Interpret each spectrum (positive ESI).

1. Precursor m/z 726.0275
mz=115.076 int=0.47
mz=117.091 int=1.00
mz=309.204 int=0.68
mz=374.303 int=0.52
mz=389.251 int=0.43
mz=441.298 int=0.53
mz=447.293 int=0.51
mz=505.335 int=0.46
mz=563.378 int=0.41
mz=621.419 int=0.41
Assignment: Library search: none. No formula scored well. Small ions: 117.091 C6H13O2+, 115.076 C6H11O2+. RT 1761 s.

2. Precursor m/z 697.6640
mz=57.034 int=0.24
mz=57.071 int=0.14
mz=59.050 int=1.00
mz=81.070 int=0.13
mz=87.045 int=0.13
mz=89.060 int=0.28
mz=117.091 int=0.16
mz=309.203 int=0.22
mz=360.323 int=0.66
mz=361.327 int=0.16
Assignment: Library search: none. No formula scored well. Small ions: 117.091 C6H13O2+, 89.060 C4H9O2+, 87.045 C4H7O2+, 81.070 C6H9+, 59.050 C3H7O+. RT 1761 s.

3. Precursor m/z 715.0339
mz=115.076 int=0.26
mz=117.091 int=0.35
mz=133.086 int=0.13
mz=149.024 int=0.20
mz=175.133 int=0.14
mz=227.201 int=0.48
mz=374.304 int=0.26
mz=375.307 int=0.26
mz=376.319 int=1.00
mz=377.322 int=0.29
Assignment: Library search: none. No formula scored well. Small ions: 133.086 C6H13O3+, 117.091 C6H13O2+, 115.076 C6H11O2+. RT 1759 s.

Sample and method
Organism or sample type: Theonella swinhoei
Acquired on: Q Exactive
Preparation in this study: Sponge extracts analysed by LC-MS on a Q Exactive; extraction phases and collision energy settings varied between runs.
Data set: Theonella swinhoei (white chemotype)
Accession: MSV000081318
